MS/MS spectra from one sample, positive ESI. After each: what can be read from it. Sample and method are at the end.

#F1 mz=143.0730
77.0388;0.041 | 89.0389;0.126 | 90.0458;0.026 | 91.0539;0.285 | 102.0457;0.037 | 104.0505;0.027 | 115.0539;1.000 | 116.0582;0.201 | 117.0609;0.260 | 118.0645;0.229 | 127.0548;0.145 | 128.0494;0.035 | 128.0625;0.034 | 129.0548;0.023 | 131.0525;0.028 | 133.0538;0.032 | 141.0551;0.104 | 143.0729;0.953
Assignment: By mass alone: 127.0548 C10H7+, 115.0539 C9H7+, 89.0389 C7H5+. No formula scored well. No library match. RT 120 s.

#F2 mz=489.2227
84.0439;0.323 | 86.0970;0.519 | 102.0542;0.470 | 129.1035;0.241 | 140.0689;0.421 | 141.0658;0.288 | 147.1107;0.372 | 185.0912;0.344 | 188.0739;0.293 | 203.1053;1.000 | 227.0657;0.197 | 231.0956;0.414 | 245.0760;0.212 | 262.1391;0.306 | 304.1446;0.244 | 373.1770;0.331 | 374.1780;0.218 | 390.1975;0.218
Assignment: By mass alone: 141.0658 C6H9N2O2+, 129.1035 C6H13N2O+, 102.0542 C4H8NO2+, 86.0970 C5H12N+, 84.0439 C4H6NO+. No formula scored well. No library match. RT 120 s.

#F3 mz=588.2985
86.0962;0.112 "C5H12N+" | 187.1081;0.464 "C8H15N2O3+" | 188.0692;0.122 "C7H6N7+" | 198.0866;0.132 | 202.0827;0.350 "C7H12N3O4+" | 203.0821;0.179 "C11H11N2O2+" | 205.0965;0.091 | 251.0690;0.091 "C12H7N6O+" | 268.0923;0.164 "C11H14N3O5+" | 275.1350;0.150 "C10H19N4O5+" | 283.1358;0.129 "C7H19N6O6+" | 285.1202;1.000 | 286.1256;0.126 | 303.1302;0.432 | 304.1362;0.104 | 356.2083;0.089 "C18H30NO6+" | 384.1906;0.360 | 558.0200;0.151
Assignment: Ion formula probably C24H42N7O10+. This scan alone may not settle the call. RT 121 s.

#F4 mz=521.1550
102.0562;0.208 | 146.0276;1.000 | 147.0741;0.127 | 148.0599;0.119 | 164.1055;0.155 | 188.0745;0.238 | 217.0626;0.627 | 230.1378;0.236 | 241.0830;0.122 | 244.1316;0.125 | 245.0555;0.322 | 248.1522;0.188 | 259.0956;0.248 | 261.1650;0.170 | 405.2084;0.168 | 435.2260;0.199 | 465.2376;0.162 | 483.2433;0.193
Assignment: No formula scored well. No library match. RT 121 s.

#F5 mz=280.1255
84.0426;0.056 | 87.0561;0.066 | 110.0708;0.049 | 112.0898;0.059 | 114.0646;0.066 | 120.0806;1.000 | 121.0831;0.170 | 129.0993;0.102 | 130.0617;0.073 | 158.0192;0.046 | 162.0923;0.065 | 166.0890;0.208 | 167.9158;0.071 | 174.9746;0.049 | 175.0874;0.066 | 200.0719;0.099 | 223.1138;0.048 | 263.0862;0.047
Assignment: By mass alone: 120.0806 C8H10N+, 87.0561 C3H7N2O+. No formula scored well. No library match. RT 122 s.

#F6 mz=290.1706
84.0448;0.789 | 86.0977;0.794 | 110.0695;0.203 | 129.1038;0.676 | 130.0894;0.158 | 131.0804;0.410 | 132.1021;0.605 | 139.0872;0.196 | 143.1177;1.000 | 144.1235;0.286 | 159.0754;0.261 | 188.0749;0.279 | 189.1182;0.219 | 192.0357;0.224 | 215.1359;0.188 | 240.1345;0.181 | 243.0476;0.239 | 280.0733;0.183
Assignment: Composition C12H24N3O5+; not identified further. RT 123 s.

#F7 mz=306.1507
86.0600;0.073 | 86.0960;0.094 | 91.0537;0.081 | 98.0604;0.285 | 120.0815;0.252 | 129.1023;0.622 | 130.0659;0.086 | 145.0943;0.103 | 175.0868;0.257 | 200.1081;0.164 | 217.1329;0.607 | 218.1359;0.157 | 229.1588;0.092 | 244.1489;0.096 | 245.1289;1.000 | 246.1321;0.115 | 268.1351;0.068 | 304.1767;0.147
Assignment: By mass alone: 130.0659 C9H8N+, 120.0815 C8H10N+, 98.0604 C5H8NO+, 91.0537 C7H7+, 86.0960 C5H12N+, 86.0600 C4H8NO+. No formula scored well. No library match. RT 123 s.

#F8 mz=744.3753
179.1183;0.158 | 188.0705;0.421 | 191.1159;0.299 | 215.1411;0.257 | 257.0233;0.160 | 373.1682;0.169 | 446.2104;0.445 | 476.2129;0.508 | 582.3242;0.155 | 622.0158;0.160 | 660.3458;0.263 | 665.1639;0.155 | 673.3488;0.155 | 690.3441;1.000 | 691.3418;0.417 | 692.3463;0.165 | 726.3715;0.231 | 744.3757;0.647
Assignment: Losses from the precursor: 3 H2O to 690.3441, C6H10O5 to 582.3242. No formula scored well. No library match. RT 123 s.

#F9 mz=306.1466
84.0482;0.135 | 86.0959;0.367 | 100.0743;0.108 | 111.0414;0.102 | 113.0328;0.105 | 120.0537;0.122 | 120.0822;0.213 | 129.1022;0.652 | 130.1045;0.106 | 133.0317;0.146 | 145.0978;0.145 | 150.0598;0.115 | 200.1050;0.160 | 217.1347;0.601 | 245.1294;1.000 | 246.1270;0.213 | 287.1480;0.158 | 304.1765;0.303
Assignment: Ion formula probably C12H24N3O4S+. This scan alone may not settle the call. RT 124 s.

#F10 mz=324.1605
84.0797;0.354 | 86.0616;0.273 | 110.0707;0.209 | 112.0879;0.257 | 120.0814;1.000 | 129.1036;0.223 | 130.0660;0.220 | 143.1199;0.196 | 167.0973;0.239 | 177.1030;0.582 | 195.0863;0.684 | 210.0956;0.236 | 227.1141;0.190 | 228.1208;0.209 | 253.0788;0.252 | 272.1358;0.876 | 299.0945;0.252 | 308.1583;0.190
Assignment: Ion formula probably C20H22NO3+. This scan alone may not settle the call. Some main peaks are unassigned, so the spectrum may be mixed. RT 125 s.

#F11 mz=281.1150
84.0449;0.086 "C4H6NO+" | 84.0796;0.057 | 103.0546;0.198 "C8H7+" | 110.0706;0.152 | 111.9835;0.048 | 112.0772;0.043 | 120.0811;1.000 "C8H10N+" | 121.0859;0.058 | 130.0676;0.046 | 131.0504;0.050 | 166.0850;0.237 | 166.1136;0.043 | 175.0849;0.119 | 177.1010;0.085 | 190.0871;0.078 "C11H12NO2+ loss of C2H5NO3" | 200.0732;0.053 | 201.0726;0.045 | 235.1105;0.043
Assignment: [M+H]+ of C13H16N2O5; probably Asp-Phe, NC(CC(=O)O)C(=O)NC(Cc1ccccc1)C(=O)O or a near isomer. This scan alone may not settle the call. RT 125 s.
Candidates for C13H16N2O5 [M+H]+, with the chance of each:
- Asp-Phe, NC(CC(=O)O)C(=O)NC(Cc1ccccc1)C(=O)O 0.45
- H-phe-asp-oh, NC(Cc1ccccc1)C(=O)NC(CC(=O)O)C(=O)O 0.13
- something else 0.42

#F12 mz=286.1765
84.0816;0.532 "C5H10N+" | 110.0710;0.532 "C5H8N3+" | 112.0849;0.107 | 127.0864;1.000 "C6H11N2O+" | 139.0877;0.126 "C7H11N2O+" | 143.1159;0.183 | 151.0880;0.150 | 154.1385;0.104 | 155.0816;0.236 "C7H11N2O2+" | 156.0809;0.178 "C11H10N+" | 164.9927;0.115 | 167.1156;0.121 | 183.1497;0.176 "C10H19N2O+" | 185.1024;0.123 | 197.0380;0.124 | 211.1216;0.167 "C11H17NO3+•" | 229.1565;0.482 | 230.1565;0.134
Assignment: Likely formula C13H23N3O4 ([M+H]+, ion C13H24N3O4+). RT 126 s.
Candidates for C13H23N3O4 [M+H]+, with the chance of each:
- Gly-Pro-Leu, CC(C)CC(NC(=O)C1CCCN1C(=O)CN)C(=O)O 0.23
- Gly-Pro-Ile, CCC(C)C(NC(=O)C1CCCN1C(=O)CN)C(=O)O 0.12
- CC(C)CC(NC(=O)N1CCCC(C(N)=O)C1)C(=O)O 0.04
- something else 0.61

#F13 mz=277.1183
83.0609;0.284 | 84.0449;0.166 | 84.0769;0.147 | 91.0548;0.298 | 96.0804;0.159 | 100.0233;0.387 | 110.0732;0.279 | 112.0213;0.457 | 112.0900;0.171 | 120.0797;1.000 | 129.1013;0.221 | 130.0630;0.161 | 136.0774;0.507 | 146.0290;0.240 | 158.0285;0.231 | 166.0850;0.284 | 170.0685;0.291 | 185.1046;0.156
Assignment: Ion formula probably C14H17N2O4+. This scan alone may not settle the call. RT 127 s.

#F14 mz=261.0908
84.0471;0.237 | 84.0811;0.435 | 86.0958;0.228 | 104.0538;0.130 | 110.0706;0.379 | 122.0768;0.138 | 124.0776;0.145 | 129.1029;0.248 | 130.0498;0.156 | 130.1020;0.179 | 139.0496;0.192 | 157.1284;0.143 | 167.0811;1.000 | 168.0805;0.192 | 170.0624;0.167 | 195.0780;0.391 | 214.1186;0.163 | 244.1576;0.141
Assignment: Ion formula probably C10H17N2O4S+. RT 127 s.

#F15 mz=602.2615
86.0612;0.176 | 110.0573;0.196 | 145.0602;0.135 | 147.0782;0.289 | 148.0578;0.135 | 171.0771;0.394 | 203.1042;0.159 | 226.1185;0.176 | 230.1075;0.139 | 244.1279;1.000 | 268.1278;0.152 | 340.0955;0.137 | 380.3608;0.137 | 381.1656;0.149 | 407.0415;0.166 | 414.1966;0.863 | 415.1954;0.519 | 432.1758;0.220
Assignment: By mass alone: 145.0602 C5H9N2O3+. No formula scored well. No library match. RT 128 s.

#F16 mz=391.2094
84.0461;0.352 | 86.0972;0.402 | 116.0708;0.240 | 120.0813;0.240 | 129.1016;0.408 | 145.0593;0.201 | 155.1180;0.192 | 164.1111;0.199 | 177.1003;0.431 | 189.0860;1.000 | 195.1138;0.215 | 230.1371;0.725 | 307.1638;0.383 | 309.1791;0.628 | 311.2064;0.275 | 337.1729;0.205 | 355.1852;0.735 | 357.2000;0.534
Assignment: Ion formula probably C17H31N2O8+. This scan alone may not settle the call. RT 129 s.

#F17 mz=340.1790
84.0454;0.298 "C4H6NO+" | 84.0811;0.714 "C5H10N+" | 86.0586;0.512 | 86.0965;0.357 "C5H12N+" | 110.0718;1.000 "C5H8N3+" | 120.0816;0.707 "C8H10N+" | 127.0481;0.308 | 129.1019;0.564 "C6H13N2O+" | 132.0795;0.372 | 166.0878;0.596 | 186.0907;0.276 | 229.1510;0.313 | 244.1315;0.328 "C13H16N4O+•" | 244.1656;0.333 | 267.1295;0.495 | 305.1370;0.426 | 309.1448;0.468 | 323.1460;0.616
Assignment: Tentatively Alogliptin, Cn1c(=O)cc(N2CCCC(N)C2)n(Cc2ccccc2C#N)c1=O or a related isomer (C18H21N5O2, [M+H]+). This scan alone may not settle the call. RT 130 s.
Candidates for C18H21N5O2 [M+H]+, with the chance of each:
- Alogliptin, Cn1c(=O)cc(N2CCCC(N)C2)n(Cc2ccccc2C#N)c1=O 0.35
- something else 0.65

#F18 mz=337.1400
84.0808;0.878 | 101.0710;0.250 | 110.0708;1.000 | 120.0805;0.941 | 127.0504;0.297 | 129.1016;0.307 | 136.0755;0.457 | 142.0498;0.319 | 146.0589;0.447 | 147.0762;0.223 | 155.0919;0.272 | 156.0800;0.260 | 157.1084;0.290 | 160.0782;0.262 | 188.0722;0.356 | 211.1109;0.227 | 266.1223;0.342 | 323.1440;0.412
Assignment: Ion formula probably C16H21N2O6+. This scan alone may not settle the call. RT 131 s.

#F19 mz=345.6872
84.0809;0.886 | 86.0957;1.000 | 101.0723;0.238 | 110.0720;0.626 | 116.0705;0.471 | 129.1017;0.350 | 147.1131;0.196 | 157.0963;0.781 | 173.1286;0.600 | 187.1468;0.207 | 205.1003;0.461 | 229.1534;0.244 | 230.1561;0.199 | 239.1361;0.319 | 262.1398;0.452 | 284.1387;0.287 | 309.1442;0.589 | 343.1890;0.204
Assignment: By mass alone: 116.0705 C5H10NO2+, 86.0957 C5H12N+, 84.0809 C5H10N+. No formula scored well. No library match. RT 132 s.

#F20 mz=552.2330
102.0538;0.156 | 110.0711;0.157 "C5H8N3+" | 111.0748;0.091 | 127.0870;0.176 "C6H11N2O+" | 129.1017;0.192 "C6H13N2O+" | 136.0755;0.957 "C8H10NO+" | 171.0748;0.090 | 189.0881;0.095 "C7H13N2O4+" | 195.0900;0.101 "C10H13NO3+•" | 198.0741;0.089 | 203.1053;1.000 "C11H13N3O+•" | 204.1042;0.113 | 226.1248;0.094 | 241.0825;0.109 "C10H13N2O5+" | 245.0928;0.099 "C13H13N2O3+" | 261.1190;0.104 "C9H17N4O5+" | 263.1777;0.094 | 324.1516;0.101
Assignment: Likely formula C24H33N5O10 ([M+H]+, ion C24H34N5O10+). This scan alone may not settle the call. RT 132 s.
Candidates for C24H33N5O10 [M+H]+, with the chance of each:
- CC(NC(=O)C(N)CC(=O)O)C(=O)NC(Cc1ccc(O)cc1)C(=O)N1CCCC1C(=O)NC(CO)C(=O)O 0.39
- something else 0.61

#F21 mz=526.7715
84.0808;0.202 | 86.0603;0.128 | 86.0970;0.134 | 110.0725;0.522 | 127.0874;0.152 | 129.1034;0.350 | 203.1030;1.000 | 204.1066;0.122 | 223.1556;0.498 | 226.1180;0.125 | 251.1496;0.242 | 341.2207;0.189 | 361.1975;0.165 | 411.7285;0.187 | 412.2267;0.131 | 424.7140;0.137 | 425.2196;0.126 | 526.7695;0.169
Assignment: By mass alone: 129.1034 C6H13N2O+, 127.0874 C6H11N2O+, 86.0970 C5H12N+, 86.0603 C4H8NO+, 84.0808 C5H10N+. No formula scored well. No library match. RT 134 s.

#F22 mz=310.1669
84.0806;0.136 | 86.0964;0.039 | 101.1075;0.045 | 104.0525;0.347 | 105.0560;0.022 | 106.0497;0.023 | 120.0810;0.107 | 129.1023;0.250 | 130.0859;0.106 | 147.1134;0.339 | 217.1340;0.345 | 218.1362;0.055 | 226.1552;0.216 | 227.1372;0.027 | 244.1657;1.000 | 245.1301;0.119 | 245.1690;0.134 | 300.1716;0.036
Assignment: By mass alone: 120.0810 C8H10N+, 84.0806 C5H10N+. No formula scored well. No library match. RT 144 s.

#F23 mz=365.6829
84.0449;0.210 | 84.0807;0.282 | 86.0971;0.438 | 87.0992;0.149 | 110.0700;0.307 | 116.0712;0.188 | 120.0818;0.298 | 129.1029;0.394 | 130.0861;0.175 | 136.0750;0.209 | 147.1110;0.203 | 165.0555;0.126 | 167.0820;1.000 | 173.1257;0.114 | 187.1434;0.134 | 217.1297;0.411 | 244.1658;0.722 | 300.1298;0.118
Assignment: By mass alone: 129.1029 C6H13N2O+, 120.0818 C8H10N+, 116.0712 C5H10NO2+, 86.0971 C5H12N+, 84.0807 C5H10N+, 84.0449 C4H6NO+. No formula scored well. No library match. RT 146 s.

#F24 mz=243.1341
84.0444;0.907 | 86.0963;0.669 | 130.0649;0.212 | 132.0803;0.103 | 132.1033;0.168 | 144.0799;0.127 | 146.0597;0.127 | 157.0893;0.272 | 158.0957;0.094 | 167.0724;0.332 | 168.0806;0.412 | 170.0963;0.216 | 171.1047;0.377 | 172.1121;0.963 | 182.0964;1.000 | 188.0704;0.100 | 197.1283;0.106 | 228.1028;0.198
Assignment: Composition C11H19N2O4+; not identified further. This scan alone may not settle the call. Some main peaks are unassigned, so the spectrum may be mixed. RT 152 s.

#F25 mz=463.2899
84.0436;0.137 | 84.0819;0.180 "C5H10N+" | 86.0964;1.000 "C5H12N+" | 102.0539;0.195 | 110.0713;0.188 "C5H8N3+" | 118.0854;0.214 | 120.0801;0.154 "C8H10N+" | 129.1029;0.554 "C6H13N2O+" | 157.0970;0.128 "C7H13N2O2+" | 197.1277;0.227 "C10H17N2O2+" | 198.1239;0.175 "C9H16N3O2+" | 226.1188;0.798 "C10H16N3O3+" | 227.1219;0.170 | 229.1546;0.681 "C11H21N2O3+" | 231.1725;0.167 "C14H24NaO+" | 263.1382;0.209 | 339.2024;0.499 | 361.1950;0.214
Assignment: Ion formula probably C22H40N4NaO5+. This ion alone may not settle the call. RT 157 s.

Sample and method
Organism: Bifidobacterium longum
Instrument: maXis
This injection: strain: Bifidobacterium longum subsp. longum 44B; method: polar C18 reverse phase, positive ESI, maXis Q-ToF; medium: reinforced clostridial medium with bile salts; material: bacterial culture; extract: methanol; time: 72 h anaerobic incubation
Data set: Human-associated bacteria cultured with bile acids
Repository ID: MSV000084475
